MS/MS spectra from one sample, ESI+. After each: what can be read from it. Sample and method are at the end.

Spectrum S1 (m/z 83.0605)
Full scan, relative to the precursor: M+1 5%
51.3771 3
55.0545 7
56.0498 12 C3H6N+ (loss of HCN)
83.0605 100 precursor
Result: C4H7N2+; most likely C4H6N2 as [M+H]+. No structure assigned. Confidence 0.93. Retention time: 854 s. Energy setting: 30.
Structure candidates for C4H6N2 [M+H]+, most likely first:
  Fomepizole, Cc1cn[nH]c1 (10%)
  4-methylimidazole, Cc1cnc[nH]1 (5%)
  N-methylpyrazole, Cn1cccn1 (4%)
  5-methyl-1H-pyrazole, Cc1ccn[nH]1 (3%)
  1-Methylimidazole, Cn1ccnc1 (3%)
  other (75%)

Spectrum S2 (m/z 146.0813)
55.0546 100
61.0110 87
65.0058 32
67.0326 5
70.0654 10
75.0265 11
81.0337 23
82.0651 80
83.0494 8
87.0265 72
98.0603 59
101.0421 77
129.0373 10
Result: Tentatively N-Isobutyrylglycine, CC(C)C(=O)NCC(=O)O or a related isomer (C6H11NO3, [M+H]+). The spectrum may be mixed. Retention time: 858 s. Energy setting: 30.

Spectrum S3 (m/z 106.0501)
60.0447 100 C2H6NO+ (loss of CH2O2)
64.9276 18
88.0396 18 C3H6NO2+ (loss of H2O)
Result: [M+H]+ of C3H7NO3; best candidate, uncertain: SERINE, NC(CO)C(=O)O. Likely class: Carboxylic acids and derivatives. Confidence 0.62. Retention time: 861 s. Energy setting: 30.
Structure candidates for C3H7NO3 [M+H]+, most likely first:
  SERINE, NC(CO)C(=O)O (62%)
  other (38%)

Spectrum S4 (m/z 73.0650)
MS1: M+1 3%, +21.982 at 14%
55.0546 100 C4H7+ (loss of H2O)
73.0649 26 precursor
Result: The ion is C4H9O+. Confidence 1.00. Retention time: 857 s. Energy setting: 30.
Structure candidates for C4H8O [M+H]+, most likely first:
  2-methylpropanal, CC(C)C=O (14%)
  Butanone, CCC(C)=O (13%)
  Butanal, CCCC=O (3%)
  other (70%)

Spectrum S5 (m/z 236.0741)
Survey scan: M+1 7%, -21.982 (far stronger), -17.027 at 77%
50.2979 7
75.8770 7
141.0017 10
219.0471 100 C12H11O2S+ (loss of NH3)
Result: Tentative composition C12H14NO2S+. Confidence 0.51. Retention time: 855 s. Energy setting: 30.

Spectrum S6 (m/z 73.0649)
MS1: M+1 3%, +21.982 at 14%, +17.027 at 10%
53.0390 6
55.0546 100 C4H7+ (loss of H2O)
73.0648 24 precursor
Result: C4H9O+; most likely C4H8O as [M+H]+. No structure assigned. Confidence 0.71. Retention time: 853 s. Energy setting: 30.
Structure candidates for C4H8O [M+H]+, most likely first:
  Butanone, CCC(C)=O (34%)
  2-methylpropanal, CC(C)C=O (16%)
  Butanal, CCCC=O (5%)
  other (45%)

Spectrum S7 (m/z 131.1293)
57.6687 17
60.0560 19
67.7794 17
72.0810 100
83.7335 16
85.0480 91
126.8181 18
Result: [M+H]+ of C5H14N4; best candidate, uncertain: Agmatine, N=C(N)NCCCCN. Some main peaks are unassigned, so the spectrum may be mixed. Retention time: 857 s. Energy setting: 30.

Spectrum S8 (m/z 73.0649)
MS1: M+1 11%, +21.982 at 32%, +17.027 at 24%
55.0546 100 C4H7+ (loss of H2O)
63.1680 5
68.5338 5
73.0650 35 precursor
Result: The ion is C4H9O+. A better scan would help confirm this. Confidence 0.98. Retention time: 865 s. Energy setting: 30.
Structure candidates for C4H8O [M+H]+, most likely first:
  2-methylpropanal, CC(C)C=O (13%)
  Butanone, CCC(C)=O (7%)
  Butanal, CCCC=O (4%)
  other (76%)

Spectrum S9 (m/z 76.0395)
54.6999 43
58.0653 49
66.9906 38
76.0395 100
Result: Tentative composition C2H6NO2+. A better scan would help confirm this. Some main peaks are unassigned, so the spectrum may be mixed. Retention time: 859 s. Energy setting: 30.

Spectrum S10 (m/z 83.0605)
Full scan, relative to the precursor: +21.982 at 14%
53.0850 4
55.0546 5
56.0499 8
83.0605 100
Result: C4H7N2+; most likely C4H6N2 as [M+H]+. No structure assigned. Retention time: 865 s. Energy setting: 30.

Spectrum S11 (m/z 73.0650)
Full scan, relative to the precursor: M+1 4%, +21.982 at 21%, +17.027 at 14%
55.0546 100 C4H7+ (loss of H2O)
73.0650 25 precursor
Result: The ion is C4H9O+. Confidence 1.00. Retention time: 860 s. Energy setting: 30.
Structure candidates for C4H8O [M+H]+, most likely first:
  2-methylpropanal, CC(C)C=O (14%)
  Butanone, CCC(C)=O (8%)
  Butanal, CCCC=O (4%)
  other (74%)

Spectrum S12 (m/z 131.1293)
57.0054 14
60.0561 28
72.0810 100 C4H10N+ (loss of CH5N3)
85.0478 68
114.1031 22 C5H12N3+ (loss of NH3)
Result: [M+H]+ of C5H14N4; best candidate, uncertain: Agmatine, N=C(N)NCCCCN. Likely class: Organonitrogen compounds. Confidence 0.69. Retention time: 860 s. Energy setting: 30.
Structure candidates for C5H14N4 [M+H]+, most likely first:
  Agmatine, N=C(N)NCCCCN (69%)
  other (31%)

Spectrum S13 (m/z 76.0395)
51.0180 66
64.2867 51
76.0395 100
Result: Tentative composition C2H6NO2+. A better scan would help confirm this. Some main peaks are unassigned, so the spectrum may be mixed. Retention time: 862 s. Energy setting: 30.

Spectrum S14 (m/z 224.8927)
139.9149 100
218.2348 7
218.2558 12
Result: Likely salt cluster ion: N2O6NaK2+. A better scan would help confirm this. Confidence 0.95. Retention time: 861 s. Energy setting: 30.

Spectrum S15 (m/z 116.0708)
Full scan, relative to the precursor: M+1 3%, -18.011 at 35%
70.0653 100 C4H8N+ (loss of CH2O2)
116.0709 26 precursor
Result: C5H10NO2+; most likely C5H9NO2 as [M+H]+. No structure assigned. Likely class: Carboxylic acids and derivatives. A better scan would help confirm this. Confidence 0.73. Retention time: 853 s. Energy setting: 30.
Structure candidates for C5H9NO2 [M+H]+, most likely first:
  Proline, O=C(O)C1CCCN1 (32%)
  other (68%)

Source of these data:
Organism or sample type: Arabidopsis thaliana
MS platform: Thermo Q Exactive HF hybrid Orbitrap
Material: plant tissue
Method: HILIC amide, positive mode
Data set: Arabidopsis Nit1 knockout metabolomics
Accession: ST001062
